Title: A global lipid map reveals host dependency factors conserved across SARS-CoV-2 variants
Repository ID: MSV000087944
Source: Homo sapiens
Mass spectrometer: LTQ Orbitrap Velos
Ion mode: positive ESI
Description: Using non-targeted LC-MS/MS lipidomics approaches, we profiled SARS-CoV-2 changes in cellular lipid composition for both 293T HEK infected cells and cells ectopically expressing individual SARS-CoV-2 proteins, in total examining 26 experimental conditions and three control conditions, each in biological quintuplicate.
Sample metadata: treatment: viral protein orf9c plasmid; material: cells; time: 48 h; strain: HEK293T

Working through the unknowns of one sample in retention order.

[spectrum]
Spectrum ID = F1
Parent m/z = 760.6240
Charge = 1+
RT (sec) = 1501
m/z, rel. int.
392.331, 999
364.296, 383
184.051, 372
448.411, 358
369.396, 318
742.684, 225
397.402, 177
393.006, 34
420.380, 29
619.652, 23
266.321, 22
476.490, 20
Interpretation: Tentative composition C43H87NO7P+. This scan alone may not settle the call.

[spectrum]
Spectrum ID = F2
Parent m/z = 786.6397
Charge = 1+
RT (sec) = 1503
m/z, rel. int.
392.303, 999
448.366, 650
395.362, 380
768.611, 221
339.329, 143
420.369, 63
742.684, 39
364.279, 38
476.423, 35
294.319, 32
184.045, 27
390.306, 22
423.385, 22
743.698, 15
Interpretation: Tentative composition C45H89NO7P+.

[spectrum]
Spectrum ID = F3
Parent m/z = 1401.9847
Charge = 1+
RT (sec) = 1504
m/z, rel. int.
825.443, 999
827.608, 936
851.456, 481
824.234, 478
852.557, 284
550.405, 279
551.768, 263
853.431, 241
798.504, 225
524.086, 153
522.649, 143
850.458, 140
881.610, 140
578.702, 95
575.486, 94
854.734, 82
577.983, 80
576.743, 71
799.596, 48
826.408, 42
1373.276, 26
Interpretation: Tentative composition C77H143O17P2+. This ion alone may not settle the call. Some main peaks are unassigned, so the spectrum may be mixed.

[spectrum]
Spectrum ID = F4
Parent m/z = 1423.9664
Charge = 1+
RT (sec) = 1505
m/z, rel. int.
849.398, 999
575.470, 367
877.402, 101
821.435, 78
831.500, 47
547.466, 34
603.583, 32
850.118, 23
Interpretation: Tentative composition C77H142NaO17P2+. This scan alone may not settle the call. Some main peaks are unassigned, so the spectrum may be mixed.

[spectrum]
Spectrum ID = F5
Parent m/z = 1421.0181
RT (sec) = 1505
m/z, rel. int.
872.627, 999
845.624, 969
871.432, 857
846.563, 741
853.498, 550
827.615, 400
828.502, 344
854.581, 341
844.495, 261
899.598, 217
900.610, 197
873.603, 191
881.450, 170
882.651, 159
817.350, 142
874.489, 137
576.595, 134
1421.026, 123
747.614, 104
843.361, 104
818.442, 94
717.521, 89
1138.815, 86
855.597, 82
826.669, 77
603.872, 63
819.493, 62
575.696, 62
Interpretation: Tentative composition C77H146NO17P2+. The selected precursor is its M+2 isotope peak.

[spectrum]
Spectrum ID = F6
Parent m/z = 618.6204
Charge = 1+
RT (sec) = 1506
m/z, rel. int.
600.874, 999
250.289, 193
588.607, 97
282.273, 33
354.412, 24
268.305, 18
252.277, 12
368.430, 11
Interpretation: Tentative composition C41H80NO2+. This scan alone may not settle the call. Some main peaks are unassigned, so the spectrum may be mixed.

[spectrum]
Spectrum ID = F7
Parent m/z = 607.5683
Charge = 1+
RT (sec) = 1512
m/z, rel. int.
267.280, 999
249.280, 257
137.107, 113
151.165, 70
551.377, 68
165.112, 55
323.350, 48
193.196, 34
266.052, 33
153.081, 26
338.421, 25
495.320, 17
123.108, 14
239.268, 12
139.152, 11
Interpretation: Composition C39H75O4+; not identified further. This scan alone may not settle the call. Some main peaks are unassigned, so the spectrum may be mixed.

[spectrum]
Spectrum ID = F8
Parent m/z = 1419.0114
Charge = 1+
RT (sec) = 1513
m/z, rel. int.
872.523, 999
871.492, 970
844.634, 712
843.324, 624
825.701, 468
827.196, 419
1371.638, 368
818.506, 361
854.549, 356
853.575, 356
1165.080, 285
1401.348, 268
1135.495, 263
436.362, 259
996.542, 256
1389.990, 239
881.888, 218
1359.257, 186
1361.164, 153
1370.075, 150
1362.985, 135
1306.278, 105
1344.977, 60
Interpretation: Tentative composition C77H146NO17P2+. Some main peaks are unassigned, so the spectrum may be mixed.

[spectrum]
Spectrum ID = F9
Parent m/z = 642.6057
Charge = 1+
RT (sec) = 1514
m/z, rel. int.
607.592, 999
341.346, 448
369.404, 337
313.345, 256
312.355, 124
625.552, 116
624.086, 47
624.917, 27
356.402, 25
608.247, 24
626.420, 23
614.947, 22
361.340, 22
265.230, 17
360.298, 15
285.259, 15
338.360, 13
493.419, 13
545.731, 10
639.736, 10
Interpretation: Likely the lipid Cer 39:0;O4 (C39H79NO5, [M+H]+).

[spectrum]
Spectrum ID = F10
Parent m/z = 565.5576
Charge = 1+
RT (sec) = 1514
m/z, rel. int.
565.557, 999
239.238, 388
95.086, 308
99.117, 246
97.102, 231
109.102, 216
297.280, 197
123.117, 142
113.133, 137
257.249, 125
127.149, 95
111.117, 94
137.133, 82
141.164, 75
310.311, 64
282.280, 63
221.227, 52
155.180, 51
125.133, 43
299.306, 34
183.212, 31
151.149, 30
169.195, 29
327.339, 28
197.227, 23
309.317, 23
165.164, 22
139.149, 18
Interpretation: Tentative formulas, best first: C37H73O3+ (90% of fragment height). The first would be C37H72O3 as [M+H]+. Assuming C37H73O3+: peaks explained: 309.317 C21H41O+, 297.280 C19H37O2+, 257.249 C16H33O2+, 239.238 C16H31O+, 221.227 C16H29+, 197.227 C14H29+, 183.212 C13H27+, 169.195 C12H25+, 165.164 C12H21+, 155.180 C11H23+, 151.149 C11H19+, 141.164 C10H21+, 139.149 C10H19+, 137.133 C10H17+, 127.149 C9H19+, 125.133 C9H17+, 123.117 C9H15+, 113.133 C8H17+, 111.117 C8H15+, 109.102 C8H13+, 99.117 C7H15+, 97.102 C7H13+, 95.086 C7H11+. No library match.

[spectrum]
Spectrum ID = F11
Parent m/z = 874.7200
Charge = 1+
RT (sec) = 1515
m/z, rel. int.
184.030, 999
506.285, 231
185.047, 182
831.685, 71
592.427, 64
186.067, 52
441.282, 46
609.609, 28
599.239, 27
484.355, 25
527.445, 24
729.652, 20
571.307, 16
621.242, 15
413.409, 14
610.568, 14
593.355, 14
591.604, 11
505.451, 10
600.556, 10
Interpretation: Tentative composition C50H99NO8P+. The selected precursor is its M+2 isotope peak.

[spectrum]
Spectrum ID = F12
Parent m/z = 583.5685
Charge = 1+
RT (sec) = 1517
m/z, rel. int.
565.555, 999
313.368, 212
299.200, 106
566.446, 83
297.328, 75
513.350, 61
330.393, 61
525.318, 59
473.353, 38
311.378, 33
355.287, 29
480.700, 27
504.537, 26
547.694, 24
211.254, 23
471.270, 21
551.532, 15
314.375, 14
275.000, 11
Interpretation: Tentative composition C37H75O4+.

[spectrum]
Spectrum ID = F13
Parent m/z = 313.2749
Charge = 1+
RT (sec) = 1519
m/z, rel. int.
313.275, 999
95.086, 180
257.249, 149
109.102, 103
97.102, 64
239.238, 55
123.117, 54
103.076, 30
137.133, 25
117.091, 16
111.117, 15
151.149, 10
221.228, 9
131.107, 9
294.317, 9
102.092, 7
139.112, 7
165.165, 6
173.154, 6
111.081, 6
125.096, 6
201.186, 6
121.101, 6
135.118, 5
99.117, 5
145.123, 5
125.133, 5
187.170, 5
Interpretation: Tentatively the lipid MG 16:0 (C19H38O4, [M+H-H2O]+).
Peak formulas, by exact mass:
  95.086: C7H11+
  97.102: C7H13+
  103.076: C5H11O2+
  109.102: C8H13+
  111.117: C8H15+
  117.091: C6H13O2+
  123.117: C9H15+
  131.107: C7H15O2+
  137.133: C10H17+
  151.149: C11H19+
  221.228: C16H29+ (loss of C3H8O3)
  239.238: C16H31O+ (loss of C3H6O2)
  257.249: C16H33O2+ (loss of C3H4O)
  313.275: precursor

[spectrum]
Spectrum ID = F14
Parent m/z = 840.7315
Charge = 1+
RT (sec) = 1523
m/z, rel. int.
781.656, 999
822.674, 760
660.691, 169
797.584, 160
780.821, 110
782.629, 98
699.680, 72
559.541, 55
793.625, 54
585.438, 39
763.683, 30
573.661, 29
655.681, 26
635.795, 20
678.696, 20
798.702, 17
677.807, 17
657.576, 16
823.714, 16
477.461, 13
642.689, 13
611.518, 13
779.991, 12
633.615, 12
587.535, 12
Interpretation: Tentative composition C50H98NO8+.

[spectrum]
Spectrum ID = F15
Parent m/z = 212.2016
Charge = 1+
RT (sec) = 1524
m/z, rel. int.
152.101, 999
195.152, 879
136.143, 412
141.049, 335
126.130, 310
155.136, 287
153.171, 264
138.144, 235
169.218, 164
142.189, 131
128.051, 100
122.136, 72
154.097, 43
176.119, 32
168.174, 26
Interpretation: Tentative composition C13H26NO+. Some main peaks are unassigned, so the spectrum may be mixed.
